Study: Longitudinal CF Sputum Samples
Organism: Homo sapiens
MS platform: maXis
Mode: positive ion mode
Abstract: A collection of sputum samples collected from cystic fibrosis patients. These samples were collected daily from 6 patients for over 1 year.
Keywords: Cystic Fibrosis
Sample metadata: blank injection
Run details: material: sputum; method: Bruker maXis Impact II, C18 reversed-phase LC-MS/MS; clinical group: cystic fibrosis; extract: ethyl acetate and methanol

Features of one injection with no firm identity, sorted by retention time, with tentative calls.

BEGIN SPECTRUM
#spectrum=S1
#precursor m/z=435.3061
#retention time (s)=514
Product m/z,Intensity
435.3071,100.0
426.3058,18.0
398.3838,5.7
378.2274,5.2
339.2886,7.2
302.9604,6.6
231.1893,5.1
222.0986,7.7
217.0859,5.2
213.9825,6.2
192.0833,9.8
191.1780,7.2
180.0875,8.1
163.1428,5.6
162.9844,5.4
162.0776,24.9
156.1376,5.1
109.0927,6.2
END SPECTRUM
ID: Small ions: 163.1428 C7H19N2O2+. Formula: undetermined. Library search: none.

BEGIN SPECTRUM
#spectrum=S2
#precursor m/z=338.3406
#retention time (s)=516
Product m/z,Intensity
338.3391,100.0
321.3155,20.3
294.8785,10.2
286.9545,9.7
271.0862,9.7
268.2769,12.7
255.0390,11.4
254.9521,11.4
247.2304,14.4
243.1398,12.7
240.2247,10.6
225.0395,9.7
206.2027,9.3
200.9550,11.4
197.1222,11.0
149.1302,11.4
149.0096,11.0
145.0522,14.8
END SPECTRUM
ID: Neutral losses: NH3 to 321.3155. Formula: undetermined. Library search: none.

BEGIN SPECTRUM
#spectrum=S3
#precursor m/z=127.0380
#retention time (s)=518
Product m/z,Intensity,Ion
127.0372,100.0,C6H7O3+ precursor
109.0242,8.4,
99.0656,3.9,
99.0426,35.2,C5H7O2+ loss of CO
97.0287,7.4,C5H5O2+ loss of CH2O
84.9572,9.4,
83.0523,5.9,
83.0141,6.5,
81.0320,4.4,C5H5O+ loss of CH2O2
END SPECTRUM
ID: The ion is C6H7O3+. A better scan would help confirm this.

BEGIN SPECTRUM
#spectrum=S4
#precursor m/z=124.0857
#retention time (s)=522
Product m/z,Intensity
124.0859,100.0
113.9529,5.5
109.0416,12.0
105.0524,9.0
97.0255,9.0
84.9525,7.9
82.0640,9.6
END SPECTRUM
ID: Best ion formula, uncertain: C6H10N3+. A better scan would help confirm this.

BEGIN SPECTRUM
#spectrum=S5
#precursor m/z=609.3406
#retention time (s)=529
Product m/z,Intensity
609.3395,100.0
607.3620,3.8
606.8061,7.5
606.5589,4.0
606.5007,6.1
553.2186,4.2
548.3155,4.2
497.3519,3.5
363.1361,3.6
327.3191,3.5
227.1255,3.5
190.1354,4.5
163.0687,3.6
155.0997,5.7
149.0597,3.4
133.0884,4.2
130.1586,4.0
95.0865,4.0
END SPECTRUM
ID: Best ion formula, uncertain: C34H50NaO8+. Another ion of the same compound would help confirm this.

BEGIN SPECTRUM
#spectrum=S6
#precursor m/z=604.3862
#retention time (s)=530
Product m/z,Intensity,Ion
604.3831,76.0,C34H54NO8+ precursor
587.4933,9.9,
547.2096,10.6,
546.9666,10.6,
475.2319,16.7,C26H35O8+ loss of C8H19N
358.9549,10.3,
264.1821,9.6,C12H26NO5+
263.1633,100.0,C16H23O3+
220.1408,10.9,
219.1353,13.8,C14H19O2+
209.1104,9.6,
207.1030,46.1,
187.0810,9.6,
178.1300,11.9,
177.1257,59.0,C12H17O+
163.0759,17.3,C10H11O2+
133.0891,12.8,
124.0089,9.3,
END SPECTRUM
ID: Best ion formula, uncertain: C34H54NO8+.

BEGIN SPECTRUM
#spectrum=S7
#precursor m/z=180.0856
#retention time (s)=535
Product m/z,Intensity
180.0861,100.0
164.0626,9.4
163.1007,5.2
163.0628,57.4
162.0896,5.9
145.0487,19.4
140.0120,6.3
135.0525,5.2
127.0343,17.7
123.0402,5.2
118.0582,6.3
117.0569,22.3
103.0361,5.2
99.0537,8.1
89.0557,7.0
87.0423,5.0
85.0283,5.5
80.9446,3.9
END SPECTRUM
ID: The ion is C6H14NO5+. A better scan would help confirm this.

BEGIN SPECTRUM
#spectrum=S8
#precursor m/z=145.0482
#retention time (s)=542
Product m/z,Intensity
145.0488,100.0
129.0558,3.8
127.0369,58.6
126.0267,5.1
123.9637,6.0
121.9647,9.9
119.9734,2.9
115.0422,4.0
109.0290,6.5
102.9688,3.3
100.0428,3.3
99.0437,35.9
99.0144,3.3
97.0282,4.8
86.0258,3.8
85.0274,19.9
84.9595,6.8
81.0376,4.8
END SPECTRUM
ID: Best ion formula, uncertain: C6H9O4+. Another ion of the same compound would help confirm this.

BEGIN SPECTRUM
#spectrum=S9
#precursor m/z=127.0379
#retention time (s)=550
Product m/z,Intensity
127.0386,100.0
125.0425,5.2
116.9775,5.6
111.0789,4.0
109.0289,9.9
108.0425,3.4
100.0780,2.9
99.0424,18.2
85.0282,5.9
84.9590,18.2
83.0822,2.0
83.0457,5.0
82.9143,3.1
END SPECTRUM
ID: Best ion formula, uncertain: C6H7O3+. Possibly formed in the source.

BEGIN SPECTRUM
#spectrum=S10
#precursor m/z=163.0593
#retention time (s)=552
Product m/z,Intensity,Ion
163.0584,33.5,C6H11O5+ precursor
152.0314,4.3,
145.0511,25.8,
129.0536,3.1,
127.0399,11.8,C6H7O3+ loss of 2 H2O
118.0509,5.0,
117.0541,100.0,C5H9O3+ loss of CH2O2
115.0353,7.6,
103.0382,3.1,
99.0421,41.6,
91.0333,3.8,
86.0219,4.3,
85.0278,26.4,C4H5O2+ loss of C2H6O3
84.9588,3.8,
83.0477,10.1,C5H7O+ loss of CH4O4
83.0115,3.4,
82.9903,3.0,
81.0350,7.2,
END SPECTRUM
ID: The ion is C6H11O5+. A better scan would help confirm this.

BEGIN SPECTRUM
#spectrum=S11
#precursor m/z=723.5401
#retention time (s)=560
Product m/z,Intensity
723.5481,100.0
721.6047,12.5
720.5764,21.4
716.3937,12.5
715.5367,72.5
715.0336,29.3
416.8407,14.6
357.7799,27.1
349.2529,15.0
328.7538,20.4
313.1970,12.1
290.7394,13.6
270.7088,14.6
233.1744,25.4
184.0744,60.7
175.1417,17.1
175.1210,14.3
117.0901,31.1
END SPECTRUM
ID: Best ion formula, uncertain: C41H76N2O6P+.

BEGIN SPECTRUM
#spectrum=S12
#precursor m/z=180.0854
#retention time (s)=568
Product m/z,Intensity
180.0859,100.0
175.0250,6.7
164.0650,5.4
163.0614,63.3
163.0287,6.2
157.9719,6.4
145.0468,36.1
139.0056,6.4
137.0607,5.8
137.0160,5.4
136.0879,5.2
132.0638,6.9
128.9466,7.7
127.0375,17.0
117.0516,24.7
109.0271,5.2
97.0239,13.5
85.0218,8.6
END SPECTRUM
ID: Best ion formula, uncertain: C6H14NO5+. A better scan would help confirm this.

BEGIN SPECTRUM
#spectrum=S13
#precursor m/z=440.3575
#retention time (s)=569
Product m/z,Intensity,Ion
440.3618,36.8,C22H50NO7+ precursor
438.3953,6.0,
438.3386,13.6,
438.2438,5.2,
425.3454,4.4,
424.3333,13.1,
423.3326,100.0,C22H47O7+ loss of NH3
423.2672,5.2,
340.2898,4.5,
283.1725,29.2,C12H27O7+ loss of C10H23N
270.2431,4.6,
239.1477,10.0,C10H23O6+
229.2159,5.2,C14H29O2+
195.1262,6.4,
177.1099,5.9,
133.0846,18.1,C6H13O3+
89.0605,8.7,C4H9O2+
85.1000,9.6,C6H13+
END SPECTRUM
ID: Tentatively CCCCCCCCCCOCCOCCOCCOCCOCCOCCO or a related isomer (C22H46O7, [M+NH4]+). Likely class: Organooxygen compounds.
Chance of each structure for C22H46O7 [M+NH4]+: CCCCCCCCCCOCCOCCOCCOCCOCCOCCO (35%); CC(C)CCCCCCCOCCOCCOCCOCCOCCOCCO (5%); CCCCCC(CCC)COCCOCCOCCOCCOCCOCCO (3%); other (57%)

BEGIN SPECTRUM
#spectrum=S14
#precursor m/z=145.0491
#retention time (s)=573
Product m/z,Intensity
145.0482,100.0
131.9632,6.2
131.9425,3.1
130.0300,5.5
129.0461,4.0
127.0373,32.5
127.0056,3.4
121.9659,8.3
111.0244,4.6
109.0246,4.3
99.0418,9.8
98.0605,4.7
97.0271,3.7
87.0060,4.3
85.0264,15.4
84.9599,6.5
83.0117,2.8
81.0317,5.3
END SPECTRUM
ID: The ion is C6H9O4+. Another ion of the same compound would help confirm this.

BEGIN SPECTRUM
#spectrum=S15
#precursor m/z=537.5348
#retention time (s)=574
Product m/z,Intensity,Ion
537.5376,70.4,C34H69N2O2+ precursor
535.4976,20.6,
534.5184,7.6,
527.8887,6.1,
515.9971,6.5,
449.3413,5.3,
301.2943,7.8,
299.3035,24.5,C18H39N2O+
284.2922,14.1,C18H38NO+
283.2773,29.0,
282.2780,100.0,C18H36NO+
281.2897,11.4,
274.2829,5.1,
256.2633,6.1,C16H34NO+
247.2445,6.1,
199.1274,5.1,
177.1109,6.7,
89.0576,4.9,
END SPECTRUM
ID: Likely formula C34H68N2O2 ([M+H]+, ion C34H69N2O2+). Likely class: Fatty Acyls.
Chance of each structure for C34H68N2O2 [M+H]+: N-[2-(hexadecanoylamino)ethyl]hexadecanamide, CCCCCCCCCCCCCCCC(=O)NCCNC(=O)CCCCCCCCCCCCCCC (38%); 2-hexyl-N-[2-(2-hexyldecanoylamino)ethyl]decanamide, CCCCCCCCC(CCCCCC)C(=O)NCCNC(=O)C(CCCCCC)CCCCCCCC (4%); other (58%)

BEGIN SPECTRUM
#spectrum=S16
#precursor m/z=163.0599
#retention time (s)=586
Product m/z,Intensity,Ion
163.0576,26.7,
146.0539,5.3,
145.0492,24.4,C6H9O4+ loss of H2O
140.0316,6.1,
137.0802,4.7,
127.0401,55.6,C6H7O3+ loss of 2 H2O
122.0819,4.2,
118.0561,20.4,
117.0539,100.0,C5H9O3+ loss of CH2O2
115.0371,21.3,
103.0398,6.9,C4H7O3+ loss of C2H4O2
100.0479,6.5,
99.0433,49.6,C5H7O2+ loss of CH2O2 + H2O
97.0235,7.5,
87.0454,10.6,
86.0305,6.5,
85.0261,12.8,
83.0469,12.5,
END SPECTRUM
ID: The ion is C6H11O5+. A better scan would help confirm this.

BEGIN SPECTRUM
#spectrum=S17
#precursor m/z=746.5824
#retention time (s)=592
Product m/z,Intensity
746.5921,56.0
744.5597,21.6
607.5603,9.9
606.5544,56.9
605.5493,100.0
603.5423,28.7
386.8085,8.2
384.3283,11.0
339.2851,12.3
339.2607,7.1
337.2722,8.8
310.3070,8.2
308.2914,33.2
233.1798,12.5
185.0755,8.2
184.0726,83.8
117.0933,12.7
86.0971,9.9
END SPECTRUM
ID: Small ions: 86.0971 C5H12N+. Formula: undetermined. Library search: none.

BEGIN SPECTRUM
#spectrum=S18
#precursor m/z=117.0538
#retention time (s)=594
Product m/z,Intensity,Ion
117.0548,100.0,C5H9O3+ precursor
99.0434,22.5,C5H7O2+ loss of H2O
99.0243,6.1,
92.9503,3.4,
76.0230,6.6,
END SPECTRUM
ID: Likely formula C5H8O3 ([M+H]+, ion C5H9O3+).
Chance of each structure for C5H8O3 [M+H]+: Levulinic acid, CC(=O)CCC(=O)O (26%); other (74%)

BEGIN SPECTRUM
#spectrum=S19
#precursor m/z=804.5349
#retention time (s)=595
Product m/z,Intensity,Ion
804.5370,100.0,C42H79NO11P+ precursor
802.6696,26.4,
802.5144,9.5,
801.6604,26.9,
800.6425,18.8,
789.5568,8.7,
621.5514,20.5,
620.5294,21.5,
619.5346,77.1,
617.5205,13.2,
605.5488,15.3,C39H73O4+ loss of C3H6NO7P
603.5319,34.7,C39H71O4+
366.2956,8.3,
354.2935,10.3,
341.3092,21.9,
185.0820,8.3,C9H13O4+
184.0719,72.5,C5H15NO4P+
169.1255,13.0,
END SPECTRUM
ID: Probably PS 36:2;O, C42H78NO11P, as [M+H]+.

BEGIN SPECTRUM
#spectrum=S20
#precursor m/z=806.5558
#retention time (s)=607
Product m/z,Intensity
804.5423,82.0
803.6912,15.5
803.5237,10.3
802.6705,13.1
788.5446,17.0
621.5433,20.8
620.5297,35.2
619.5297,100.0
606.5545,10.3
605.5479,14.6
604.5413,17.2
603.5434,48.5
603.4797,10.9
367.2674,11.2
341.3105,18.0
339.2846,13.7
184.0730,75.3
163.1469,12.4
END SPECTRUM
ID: Neutral losses: H2O to 788.5446, C8H13NO5 to 603.4797. Formula: undetermined. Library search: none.

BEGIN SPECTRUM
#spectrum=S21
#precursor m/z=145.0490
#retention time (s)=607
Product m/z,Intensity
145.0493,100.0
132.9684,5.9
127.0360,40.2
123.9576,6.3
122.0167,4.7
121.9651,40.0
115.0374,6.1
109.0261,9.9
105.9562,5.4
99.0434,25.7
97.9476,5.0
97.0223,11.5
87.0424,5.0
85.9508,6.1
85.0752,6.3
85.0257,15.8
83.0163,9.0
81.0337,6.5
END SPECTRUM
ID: Best ion formula, uncertain: C6H9O4+. This spectrum alone may not be enough to confirm it.

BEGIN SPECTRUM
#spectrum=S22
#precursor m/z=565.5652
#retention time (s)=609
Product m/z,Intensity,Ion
565.5674,97.4,C36H73N2O2+ precursor
563.5123,39.7,
562.4918,12.9,
467.3816,12.2,
447.3349,11.9,
328.3405,11.3,
327.3337,33.8,C20H43N2O+
310.3105,73.8,C20H40NO+
310.2715,14.9,C19H36NO2+
307.2708,9.3,C19H35N2O+
299.3057,9.9,C18H39N2O+
283.2751,13.6,C17H35N2O+
282.2784,100.0,C18H36NO+
281.2951,35.8,C18H37N2+
197.2306,9.9,
155.0992,10.3,
139.0631,12.6,
101.0473,9.3,
END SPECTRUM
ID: Best ion formula, uncertain: C36H73N2O2+.
Chance of each structure for C36H72N2O2 [M+H]+: N-[2-(hexadecanoylamino)ethyl]octadecanamide, CCCCCCCCCCCCCCCCCC(=O)NCCNC(=O)CCCCCCCCCCCCCCC (20%); N-[4-(hexadecanoylamino)butyl]hexadecanamide, CCCCCCCCCCCCCCCC(=O)NCCCCNC(=O)CCCCCCCCCCCCCCC (12%); other (68%)

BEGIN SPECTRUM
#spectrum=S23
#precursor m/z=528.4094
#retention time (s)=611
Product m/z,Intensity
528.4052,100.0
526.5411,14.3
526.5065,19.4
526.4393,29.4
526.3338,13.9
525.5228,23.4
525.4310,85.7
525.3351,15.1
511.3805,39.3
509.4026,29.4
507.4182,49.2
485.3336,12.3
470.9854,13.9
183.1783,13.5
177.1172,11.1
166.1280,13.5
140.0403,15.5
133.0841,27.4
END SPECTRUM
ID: Neutral losses: NH3 to 511.3805. Formula: undetermined. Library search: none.

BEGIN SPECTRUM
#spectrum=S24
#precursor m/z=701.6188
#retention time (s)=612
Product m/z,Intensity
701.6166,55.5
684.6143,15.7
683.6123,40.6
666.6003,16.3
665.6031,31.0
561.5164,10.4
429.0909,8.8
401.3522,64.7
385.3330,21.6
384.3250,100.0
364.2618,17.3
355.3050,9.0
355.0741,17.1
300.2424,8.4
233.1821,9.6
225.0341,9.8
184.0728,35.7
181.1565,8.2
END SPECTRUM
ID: Neutral losses: H2O to 683.6123. Formula: undetermined. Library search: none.

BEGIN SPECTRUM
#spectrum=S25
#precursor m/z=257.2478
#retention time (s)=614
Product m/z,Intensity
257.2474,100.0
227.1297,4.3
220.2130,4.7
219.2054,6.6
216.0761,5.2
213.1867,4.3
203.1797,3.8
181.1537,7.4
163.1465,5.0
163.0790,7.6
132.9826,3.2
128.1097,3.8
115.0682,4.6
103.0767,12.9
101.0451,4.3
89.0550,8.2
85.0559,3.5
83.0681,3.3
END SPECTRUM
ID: Best ion formula, uncertain: C16H33O2+. A better scan would help confirm this.
